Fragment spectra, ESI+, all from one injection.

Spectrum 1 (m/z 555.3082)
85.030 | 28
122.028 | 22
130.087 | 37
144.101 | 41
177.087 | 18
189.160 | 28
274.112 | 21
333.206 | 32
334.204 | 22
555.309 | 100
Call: By mass alone: 130.087 C6H12NO2+. Eluted at 5.8 min.

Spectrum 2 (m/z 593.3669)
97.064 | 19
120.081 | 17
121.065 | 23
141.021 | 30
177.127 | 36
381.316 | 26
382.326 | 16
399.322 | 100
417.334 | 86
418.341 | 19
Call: Neutral losses: C6H8O6 to 417.334. Eluted at 5.9 min.

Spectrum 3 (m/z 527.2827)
123.044 | 100 "C7H7O2+"
124.048 | 10
141.018 | 11 "C6H5O4+"
147.044 | 20 "C9H7O2+"
189.053 | 15 "C11H9O3+"
305.248 | 13 "C20H33O2+"
333.246 | 68
334.216 | 10
334.245 | 20
351.260 | 11
Call: Likely formula C27H42O10 ([M+H]+, ion C27H43O10+). This scan alone may not settle the call. Eluted at 5.9 min.
Chance of each structure for C27H42O10 [M+H]+: O=C(O)CCCCCCCCCCCCCCc1cc(O)cc(OC2OC(C(=O)O)C(O)C(O)C2O)c1 (in silico): 10%; something else: 90%

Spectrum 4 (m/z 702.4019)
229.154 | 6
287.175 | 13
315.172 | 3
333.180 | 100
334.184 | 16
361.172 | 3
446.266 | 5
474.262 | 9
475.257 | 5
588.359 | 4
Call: Not annotated. Eluted at 5.9 min.

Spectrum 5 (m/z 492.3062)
95.088 | 10
104.108 | 24
124.999 | 11 "C2H6O4P+"
129.099 | 8
146.983 | 14 "C4H4O4P+"
184.073 | 100 "C5H15NO4P+"
185.070 | 9
258.109 | 7 "C8H21NO6P+"
278.145 | 8
285.235 | 12
Call: Tentatively the lipid LPC 16:2 (C24H46NO7P, [M+H]+). Eluted at 6.0 min.

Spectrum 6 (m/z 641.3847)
95.086 | 9 "C7H11+"
151.076 | 100 "C9H11O2+"
152.078 | 9
175.073 | 18
191.103 | 11
217.084 | 15 "C13H13O3+"
247.095 | 12 "C14H15O4+"
291.088 | 8 "C15H15O6+"
467.309 | 31
468.312 | 9
Call: Likely formula C34H56O11 ([M+H]+, ion C34H57O11+). This scan alone may not settle the call. Eluted at 6.0 min.

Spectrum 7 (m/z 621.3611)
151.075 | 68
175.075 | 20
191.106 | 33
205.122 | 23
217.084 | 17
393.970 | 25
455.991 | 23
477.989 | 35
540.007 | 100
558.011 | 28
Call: Likely formula C34H52O10 ([M+H]+, ion C34H53O10+). Some main peaks are unassigned, so the spectrum may be mixed. Eluted at 6.0 min.

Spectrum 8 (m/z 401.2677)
107.086 | 8 "C8H11+"
109.100 | 8
111.082 | 8
123.079 | 11 "C8H11O+"
147.120 | 9
151.075 | 100 "C9H11O2+"
152.077 | 17
177.091 | 20 "C11H13O2+"
189.091 | 9 "C12H13O2+"
191.107 | 40 "C12H15O2+"
Call: Likely formula C25H36O4 ([M+H]+, ion C25H37O4+). Eluted at 6.0 min.
Chance of each structure for C25H36O4 [M+H]+: 11'-carboxy-gamma-tocotrienol, CC(=CCCC1(C)CCc2cc(O)c(C)c(C)c2O1)CCC=C(C)CCC(=O)O: 38%; CCOC(=O)C(=CCCC(C)=CCc1cc(OC)ccc1OC)CCC=C(C)C: 9%; something else: 53%

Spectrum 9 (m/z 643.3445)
151.074 | 15 "C9H11O2+"
152.080 | 8
173.123 | 7
189.108 | 6
291.087 | 9 "C15H15O6+"
467.312 | 100 "C28H44NaO4+"
468.315 | 50
469.319 | 8
640.388 | 6
643.340 | 24 "C34H52NaO10+ (precursor)"
Call: Ion formula probably C34H52NaO10+. Eluted at 6.0 min.

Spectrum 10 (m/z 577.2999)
149.133 | 16 "C11H17+"
151.074 | 100 "C9H11O2+"
175.075 | 56 "C11H11O2+"
177.092 | 23 "C11H13O2+"
191.106 | 82 "C12H15O2+"
192.111 | 20
205.121 | 36 "C13H17O2+"
217.085 | 56 "C13H13O3+"
247.095 | 38 "C14H15O4+"
291.083 | 16
Call: Ion formula probably C31H45O10+. Eluted at 6.0 min.

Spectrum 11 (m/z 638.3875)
151.076 | 100 "C9H11O2+"
165.087 | 32
175.073 | 15
191.105 | 30 "C12H15O2+"
205.121 | 25 "C13H17O2+"
219.139 | 12 "C14H19O2+"
247.094 | 11 "C14H15O4+"
291.086 | 25 "C15H15O6+"
426.327 | 10
427.311 | 17
Call: Ion formula probably C34H56NO10+. Another ion of the same compound would help confirm this. Eluted at 6.0 min.

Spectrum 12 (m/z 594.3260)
119.082 | 11
141.017 | 13 "C6H5O4+"
151.074 | 100 "C9H11O2+"
175.072 | 19
177.091 | 12 "C11H13O2+"
189.086 | 9
191.110 | 38
205.119 | 26
217.088 | 11 "C16H11N+•"
247.095 | 12 "C14H15O4+"
Call: Ion formula probably C31H48NO10+. Eluted at 6.0 min.

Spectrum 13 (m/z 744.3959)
126.022 | 12 "C2H8NO3S+"
131.069 | 29 "C6H11O3+"
165.089 | 100 "C10H13O2+"
166.098 | 11 "C10H14O2+•"
175.132 | 10 "C9H19O3+"
246.134 | 7 "C11H20NO5+"
291.268 | 7 "C20H35O+"
416.284 | 29 "C22H42NO4S+"
417.279 | 8 "C26H41O2S+"
568.366 | 14 "C31H54NO6S+"
Call: Likely formula C37H61NO12S ([M+H]+, ion C37H62NO12S+). This scan alone may not settle the call. Eluted at 6.1 min.
Chance of each structure for C37H61NO12S [M+H]+: Cc1c(C)c2c(c(C)c1OC1OC(C(=O)O)C(O)C(O)C1O)CCC(C)(CCCC(C)CCCC(C)CCCC(C)C(=O)NCCS(=O)(=O)O)O2 (in silico): 17%; something else: 83%

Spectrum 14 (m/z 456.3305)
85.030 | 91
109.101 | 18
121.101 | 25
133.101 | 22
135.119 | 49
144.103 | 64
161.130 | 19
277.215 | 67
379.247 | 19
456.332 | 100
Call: Ion formula probably C25H46NO6+. Eluted at 6.1 min.

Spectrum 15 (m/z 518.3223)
86.099 | 11
104.110 | 19
125.003 | 4
184.072 | 100 "C5H15NO4P+"
185.076 | 4
258.107 | 3
311.247 | 2
Call: Likely formula C26H48NO7P ([M+H]+, ion C26H49NO7P+). Likely class: Glycerophospholipids. Eluted at 6.1 min.

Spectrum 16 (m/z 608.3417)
110.072 | 8
120.082 | 9
141.015 | 8
149.138 | 8
165.091 | 100 "C10H13O2+"
167.068 | 13
180.115 | 8
263.200 | 15 "C17H27O2+"
269.185 | 7
431.300 | 11 "C23H43O7+"
Call: Ion formula probably C32H50NO10+. Eluted at 6.1 min.

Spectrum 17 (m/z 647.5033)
95.088 | 11
137.132 | 8 "C10H17+"
209.155 | 7 "C13H21O2+"
243.209 | 9 "C18H27+"
261.217 | 27
262.224 | 8
279.230 | 100 "C18H31O2+"
280.234 | 26
297.241 | 23 "C18H33O3+"
335.220 | 9 "C20H31O4+"
Call: Ion formula probably C36H71O9+. Eluted at 6.1 min.

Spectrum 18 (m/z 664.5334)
109.101 | 17 "C8H13+"
261.220 | 14 "C18H29O+"
262.221 | 9
279.230 | 100 "C18H31O2+"
280.235 | 16
293.208 | 11
297.240 | 32 "C18H33O3+"
315.251 | 9 "C18H35O4+"
487.372 | 43
488.371 | 10
Call: Ion formula probably C36H74NO9+. Another ion of the same compound would help confirm this. Eluted at 6.2 min.

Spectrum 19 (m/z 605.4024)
97.102 | 9 "C7H13+"
123.048 | 8
151.103 | 11
152.075 | 8
165.089 | 100 "C10H13O2+"
167.095 | 9
173.129 | 10
321.166 | 7
603.374 | 11
605.402 | 9 "C35H57O8+ (precursor)"
Call: Ion formula probably C35H57O8+. This scan alone may not settle the call. Eluted at 6.2 min.

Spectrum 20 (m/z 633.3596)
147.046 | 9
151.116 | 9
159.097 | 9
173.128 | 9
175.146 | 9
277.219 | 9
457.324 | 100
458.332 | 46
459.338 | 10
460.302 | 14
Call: Ion formula probably C33H54NaO10+. Some main peaks are unassigned, so the spectrum may be mixed. Eluted at 6.3 min.

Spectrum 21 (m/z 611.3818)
123.120 | 11
137.059 | 100 "C8H9O2+"
138.061 | 17
161.060 | 14 "C10H9O2+"
162.065 | 16
191.109 | 12
203.068 | 14
236.156 | 11 "C18H20+•"
277.069 | 20 "C14H13O6+"
417.332 | 14
Call: Ion formula probably C33H55O10+. This scan alone may not settle the call. Eluted at 6.3 min.

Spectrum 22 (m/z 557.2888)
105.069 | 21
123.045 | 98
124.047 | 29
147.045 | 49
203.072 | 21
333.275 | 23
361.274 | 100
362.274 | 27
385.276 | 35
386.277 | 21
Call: By mass alone: 123.045 C7H7O2+. Eluted at 6.3 min.

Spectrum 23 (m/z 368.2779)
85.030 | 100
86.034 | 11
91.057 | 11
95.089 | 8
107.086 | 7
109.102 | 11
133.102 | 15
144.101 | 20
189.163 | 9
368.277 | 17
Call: Composition C21H38NO4+; not identified further. This scan alone may not settle the call. Eluted at 6.3 min.

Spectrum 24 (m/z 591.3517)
116.078 | 5
184.076 | 5 "C12H10NO+"
188.144 | 23 "C13H18N+"
189.147 | 8
222.128 | 32 "C16H16N+"
223.132 | 14
229.153 | 6 "C11H21N2O3+"
335.211 | 100 "C22H27N2O+"
336.209 | 24
363.208 | 31 "C23H27N2O2+"
Call: Ion formula probably C34H47N4O5+. Eluted at 6.4 min.

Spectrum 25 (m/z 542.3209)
86.098 | 3
104.108 | 31 "C5H14NO+"
125.001 | 9
146.980 | 10 "C2H5NaO4P+"
184.072 | 100
185.076 | 5
337.272 | 6
483.246 | 18 "C23H41NaO7P+"
484.253 | 7
542.318 | 4 "C26H50NNaO7P+ (precursor)"
Call: Ion formula probably C26H50NNaO7P+. Likely class: Glycerophospholipids. Eluted at 6.4 min.

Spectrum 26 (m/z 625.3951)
151.075 | 100 "C9H11O2+"
152.079 | 8
165.091 | 6 "C10H13O2+"
175.074 | 19 "C11H11O2+"
217.083 | 9
247.096 | 10 "C14H15O4+"
291.085 | 7 "C15H15O6+"
540.003 | 13
622.028 | 60
623.030 | 19
Call: Likely formula C34H56O10 ([M+H]+, ion C34H57O10+). Likely class: Prenol lipids. Eluted at 6.5 min.

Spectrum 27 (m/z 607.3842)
147.114 | 10
151.075 | 100 "C9H11O2+"
152.078 | 12
175.076 | 29 "C11H11O2+"
176.080 | 10
189.128 | 11 "C13H17O+"
191.106 | 15 "C12H15O2+"
217.084 | 37 "C13H13O3+"
291.090 | 27
496.334 | 10
Call: Ion formula probably C34H55O9+. Eluted at 6.5 min.

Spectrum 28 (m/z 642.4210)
151.074 | 100 "C9H11O2+"
152.077 | 10
165.089 | 8
175.074 | 34 "C11H11O2+"
176.077 | 9
191.104 | 7
217.085 | 6 "C13H13O3+"
229.153 | 14
291.085 | 7 "C15H15O6+"
413.337 | 10
Call: Likely formula C34H56O10 ([M+NH4]+, ion C34H60NO10+). Likely class: Prenol lipids. This scan alone may not settle the call. Eluted at 6.5 min.

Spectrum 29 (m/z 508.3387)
104.109 | 41
124.999 | 10 "C2H6O4P+"
173.135 | 7
184.073 | 100 "C5H15NO4P+"
185.075 | 12
190.057 | 7
217.146 | 8
233.148 | 10
313.285 | 8
506.362 | 9
Call: Tentatively the lipid LPC 17:1 (C25H50NO7P, [M+H]+). Eluted at 6.6 min.

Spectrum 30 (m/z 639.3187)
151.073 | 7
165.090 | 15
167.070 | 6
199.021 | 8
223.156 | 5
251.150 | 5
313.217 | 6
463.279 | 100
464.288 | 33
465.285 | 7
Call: Ion formula probably C37H43N4O6+. This scan alone may not settle the call. Eluted at 6.6 min.

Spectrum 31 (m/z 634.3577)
141.015 | 12
151.075 | 100 "C9H11O2+"
163.069 | 11
175.076 | 42 "C11H11O2+"
191.104 | 33
205.121 | 34 "C13H17O2+"
217.082 | 20
247.097 | 13 "C14H15O4+"
291.087 | 18 "C15H15O6+"
423.290 | 15 "C28H39O3+"
Call: Ion formula probably C34H52NO10+. Eluted at 6.6 min.

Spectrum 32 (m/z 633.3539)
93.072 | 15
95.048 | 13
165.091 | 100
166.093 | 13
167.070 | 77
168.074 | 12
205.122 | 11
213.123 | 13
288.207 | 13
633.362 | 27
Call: No annotation. Eluted at 6.7 min.

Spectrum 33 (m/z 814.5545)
104.109 | 41
184.071 | 15 "C9H12O4+•"
245.094 | 5
266.279 | 4
438.295 | 4
459.245 | 28
460.250 | 10
518.257 | 5
518.317 | 100
519.324 | 24 "C23H52O10P+"
Call: Ion formula probably C44H81NO10P+. This scan alone may not settle the call. Eluted at 6.8 min.

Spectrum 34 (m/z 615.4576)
135.080 | 5 "C9H11O+"
159.007 | 4
173.095 | 4
189.158 | 5
205.118 | 4 "C11H18NaO2+"
243.141 | 4
301.214 | 26
303.219 | 6
319.222 | 100 "C18H32NaO3+"
320.227 | 24
Call: Ion formula probably C36H64NaO6+. Eluted at 6.8 min.

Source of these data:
Organism: Mus musculus
Mass spectrometer: maXis
Health: healthy
Extract: methanol-water (7:3)
Background: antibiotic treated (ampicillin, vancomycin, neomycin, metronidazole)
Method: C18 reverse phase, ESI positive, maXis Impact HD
Material: caecum
Treatment: gavage of Taurocholic acid
Study: Antibiotic Mice All Tissue
MassIVE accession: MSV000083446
